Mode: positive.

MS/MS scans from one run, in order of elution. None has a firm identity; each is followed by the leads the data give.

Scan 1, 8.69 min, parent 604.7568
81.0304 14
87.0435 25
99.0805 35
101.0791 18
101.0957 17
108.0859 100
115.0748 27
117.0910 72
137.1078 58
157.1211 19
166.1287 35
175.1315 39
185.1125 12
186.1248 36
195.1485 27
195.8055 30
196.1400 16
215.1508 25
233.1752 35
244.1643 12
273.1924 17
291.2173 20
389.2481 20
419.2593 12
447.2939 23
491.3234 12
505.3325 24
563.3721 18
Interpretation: By mass alone: 137.1078 C8H13N2+, 117.0910 C6H13O2+, 101.0957 C6H13O+, 99.0805 C6H11O+, 87.0435 C4H7O2+. Formula: undetermined. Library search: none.

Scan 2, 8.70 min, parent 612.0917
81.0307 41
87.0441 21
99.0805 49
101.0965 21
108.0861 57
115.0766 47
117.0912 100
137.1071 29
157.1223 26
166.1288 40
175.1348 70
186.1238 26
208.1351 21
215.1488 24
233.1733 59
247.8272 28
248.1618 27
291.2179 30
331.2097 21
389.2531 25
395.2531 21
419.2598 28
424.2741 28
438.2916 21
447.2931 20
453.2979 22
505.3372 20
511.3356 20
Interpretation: By mass alone: 157.1223 C9H17O2+, 137.1071 C8H13N2+, 117.0912 C6H13O2+, 101.0965 C6H13O+, 99.0805 C6H11O+, 87.0441 C4H7O2+. Formula: undetermined. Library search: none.

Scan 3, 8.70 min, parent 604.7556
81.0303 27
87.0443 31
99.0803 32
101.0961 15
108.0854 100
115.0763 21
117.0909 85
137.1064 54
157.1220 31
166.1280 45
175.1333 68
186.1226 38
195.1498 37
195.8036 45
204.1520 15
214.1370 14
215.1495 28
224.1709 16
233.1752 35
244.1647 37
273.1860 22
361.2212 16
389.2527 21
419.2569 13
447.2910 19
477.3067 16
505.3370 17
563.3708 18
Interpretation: By mass alone: 157.1220 C9H17O2+, 117.0909 C6H13O2+, 101.0961 C6H13O+, 99.0803 C6H11O+, 87.0443 C4H7O2+. Formula: undetermined. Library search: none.

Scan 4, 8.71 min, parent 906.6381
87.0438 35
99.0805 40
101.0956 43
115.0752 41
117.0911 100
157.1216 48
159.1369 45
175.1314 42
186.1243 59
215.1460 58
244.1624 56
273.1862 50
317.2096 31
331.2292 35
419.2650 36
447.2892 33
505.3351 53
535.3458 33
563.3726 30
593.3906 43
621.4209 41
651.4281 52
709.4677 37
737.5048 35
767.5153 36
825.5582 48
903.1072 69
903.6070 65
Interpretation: By mass alone: 117.0911 C6H13O2+, 115.0752 C6H11O2+, 99.0805 C6H11O+, 87.0438 C4H7O2+. Formula: undetermined. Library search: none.

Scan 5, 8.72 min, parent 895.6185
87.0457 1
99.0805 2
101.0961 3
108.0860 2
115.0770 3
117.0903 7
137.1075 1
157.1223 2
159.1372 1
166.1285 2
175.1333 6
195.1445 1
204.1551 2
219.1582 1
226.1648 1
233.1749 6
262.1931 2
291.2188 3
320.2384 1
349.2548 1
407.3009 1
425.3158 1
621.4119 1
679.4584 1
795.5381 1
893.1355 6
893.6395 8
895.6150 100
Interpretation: By mass alone: 157.1223 C9H17O2+, 137.1075 C8H13N2+, 101.0961 C6H13O+, 99.0805 C6H11O+. Formula: undetermined. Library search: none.

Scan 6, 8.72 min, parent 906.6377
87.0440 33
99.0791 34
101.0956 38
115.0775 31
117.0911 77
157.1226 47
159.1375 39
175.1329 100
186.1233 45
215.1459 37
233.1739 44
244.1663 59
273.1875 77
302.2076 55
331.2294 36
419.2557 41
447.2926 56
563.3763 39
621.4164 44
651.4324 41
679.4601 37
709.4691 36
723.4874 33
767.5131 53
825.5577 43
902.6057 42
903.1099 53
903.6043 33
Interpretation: By mass alone: 159.1375 C9H19O2+, 157.1226 C9H17O2+, 117.0911 C6H13O2+, 87.0440 C4H7O2+. Formula: undetermined. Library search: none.

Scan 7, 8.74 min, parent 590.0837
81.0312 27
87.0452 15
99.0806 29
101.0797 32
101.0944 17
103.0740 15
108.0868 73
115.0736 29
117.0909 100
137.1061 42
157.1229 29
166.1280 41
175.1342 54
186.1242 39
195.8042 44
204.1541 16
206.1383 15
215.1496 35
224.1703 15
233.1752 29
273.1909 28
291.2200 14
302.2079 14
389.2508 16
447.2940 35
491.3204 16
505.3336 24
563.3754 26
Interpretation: By mass alone: 117.0909 C6H13O2+, 99.0806 C6H11O+. Formula: undetermined. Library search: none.

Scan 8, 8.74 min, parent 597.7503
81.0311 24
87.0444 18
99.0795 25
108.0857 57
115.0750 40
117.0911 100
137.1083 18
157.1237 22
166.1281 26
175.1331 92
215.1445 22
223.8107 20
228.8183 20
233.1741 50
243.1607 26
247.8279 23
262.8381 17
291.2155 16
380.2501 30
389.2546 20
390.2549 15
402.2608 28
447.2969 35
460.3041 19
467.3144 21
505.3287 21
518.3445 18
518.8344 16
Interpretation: By mass alone: 117.0911 C6H13O2+, 115.0750 C6H11O2+, 87.0444 C4H7O2+. Formula: undetermined. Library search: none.

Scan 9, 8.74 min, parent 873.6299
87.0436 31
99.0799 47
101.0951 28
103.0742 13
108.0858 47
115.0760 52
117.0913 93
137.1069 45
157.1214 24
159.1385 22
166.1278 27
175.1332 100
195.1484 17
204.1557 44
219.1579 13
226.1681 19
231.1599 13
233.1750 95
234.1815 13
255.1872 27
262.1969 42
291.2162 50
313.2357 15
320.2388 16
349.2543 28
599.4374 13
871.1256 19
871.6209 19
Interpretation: By mass alone: 137.1069 C8H13N2+, 117.0913 C6H13O2+, 87.0436 C4H7O2+. Formula: undetermined. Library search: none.

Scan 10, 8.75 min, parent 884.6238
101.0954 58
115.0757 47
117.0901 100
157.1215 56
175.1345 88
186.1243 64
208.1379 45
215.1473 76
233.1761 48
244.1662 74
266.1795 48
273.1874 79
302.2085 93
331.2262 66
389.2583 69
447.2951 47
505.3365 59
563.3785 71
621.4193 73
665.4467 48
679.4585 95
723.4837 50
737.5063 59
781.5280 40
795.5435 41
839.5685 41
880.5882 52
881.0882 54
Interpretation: By mass alone: 115.0757 C6H11O2+. Formula: undetermined. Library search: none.

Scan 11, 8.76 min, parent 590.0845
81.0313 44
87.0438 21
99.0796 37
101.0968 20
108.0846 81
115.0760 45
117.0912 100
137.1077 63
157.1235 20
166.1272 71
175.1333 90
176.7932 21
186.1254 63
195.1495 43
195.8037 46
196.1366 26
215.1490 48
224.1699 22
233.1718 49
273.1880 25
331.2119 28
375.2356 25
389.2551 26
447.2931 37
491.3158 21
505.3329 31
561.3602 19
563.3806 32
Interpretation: By mass alone: 137.1077 C8H13N2+, 117.0912 C6H13O2+, 87.0438 C4H7O2+. Formula: undetermined. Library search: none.

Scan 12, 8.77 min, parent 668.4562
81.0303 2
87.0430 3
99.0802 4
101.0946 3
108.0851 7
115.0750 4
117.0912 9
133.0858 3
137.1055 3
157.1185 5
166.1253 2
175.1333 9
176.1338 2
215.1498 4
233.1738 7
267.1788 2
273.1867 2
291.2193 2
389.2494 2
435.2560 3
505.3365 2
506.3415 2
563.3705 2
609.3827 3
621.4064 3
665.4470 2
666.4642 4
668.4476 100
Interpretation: Precursor loses C3H9N to 609.3827. By mass alone: 133.0858 C6H13O3+, 117.0912 C6H13O2+, 115.0750 C6H11O2+, 99.0802 C6H11O+. Formula: undetermined. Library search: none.

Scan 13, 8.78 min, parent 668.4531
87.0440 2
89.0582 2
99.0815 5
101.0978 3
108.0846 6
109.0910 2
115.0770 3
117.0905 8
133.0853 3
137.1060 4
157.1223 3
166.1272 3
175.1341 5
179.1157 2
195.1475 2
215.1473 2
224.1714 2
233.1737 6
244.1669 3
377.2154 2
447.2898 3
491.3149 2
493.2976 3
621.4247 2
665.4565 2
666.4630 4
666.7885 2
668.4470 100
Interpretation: By mass alone: 157.1223 C9H17O2+, 87.0440 C4H7O2+. Formula: undetermined. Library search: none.

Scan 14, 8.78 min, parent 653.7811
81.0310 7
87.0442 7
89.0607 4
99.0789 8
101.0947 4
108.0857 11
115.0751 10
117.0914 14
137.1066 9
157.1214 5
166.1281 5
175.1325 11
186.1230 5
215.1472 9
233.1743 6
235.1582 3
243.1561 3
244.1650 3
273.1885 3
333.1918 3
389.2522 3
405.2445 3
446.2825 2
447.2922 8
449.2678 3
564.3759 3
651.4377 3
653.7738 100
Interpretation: By mass alone: 137.1066 C8H13N2+, 117.0914 C6H13O2+, 115.0751 C6H11O2+, 87.0442 C4H7O2+. Formula: undetermined. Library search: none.

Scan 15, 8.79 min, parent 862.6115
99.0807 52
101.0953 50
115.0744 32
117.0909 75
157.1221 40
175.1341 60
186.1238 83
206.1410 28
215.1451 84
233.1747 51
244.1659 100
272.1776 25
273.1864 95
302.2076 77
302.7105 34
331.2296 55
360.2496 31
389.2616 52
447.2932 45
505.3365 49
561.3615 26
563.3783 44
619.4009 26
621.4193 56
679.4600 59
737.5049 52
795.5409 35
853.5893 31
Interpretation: By mass alone: 157.1221 C9H17O2+, 117.0909 C6H13O2+, 99.0807 C6H11O+. Formula: undetermined. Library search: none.
